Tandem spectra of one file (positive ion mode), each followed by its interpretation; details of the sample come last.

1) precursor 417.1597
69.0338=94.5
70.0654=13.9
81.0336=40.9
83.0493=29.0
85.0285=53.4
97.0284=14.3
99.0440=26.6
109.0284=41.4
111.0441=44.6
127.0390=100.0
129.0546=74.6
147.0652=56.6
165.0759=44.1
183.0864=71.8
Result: Small ions: 129.0546 C6H9O3+, 127.0390 C6H7O3+, 111.0441 C6H7O2+, 109.0284 C6H5O2+, 85.0285 C4H5O2+, 83.0493 C5H7O+, 81.0336 C5H5O+, 69.0338 C4H5O+. Retention time: 0.3 min.

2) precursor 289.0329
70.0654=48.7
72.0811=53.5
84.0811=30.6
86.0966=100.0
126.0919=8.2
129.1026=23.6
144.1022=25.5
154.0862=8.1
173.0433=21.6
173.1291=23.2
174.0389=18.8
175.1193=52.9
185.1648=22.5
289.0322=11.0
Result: Ion formula probably C10H10KN4O4+. Another ion of the same compound would help confirm this. Retention time: 0.5 min.

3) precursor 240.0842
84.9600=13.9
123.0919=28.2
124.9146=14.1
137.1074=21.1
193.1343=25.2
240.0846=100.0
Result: Ion formula C9H15NNaO5+; adduct and structure open. Another ion of the same compound would help confirm this. Retention time: 0.7 min.

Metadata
Sample origin: Rattus norvegicus
Instrument: Q Exactive
Preparation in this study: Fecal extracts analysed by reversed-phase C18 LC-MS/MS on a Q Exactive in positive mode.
Treatment: control diet
Material: feces
Setting: normal light-dark cycle
Study: ONR Primary - Rat - fecal
Tags: ONR, Stool, metabolomics, sleep, GNPS
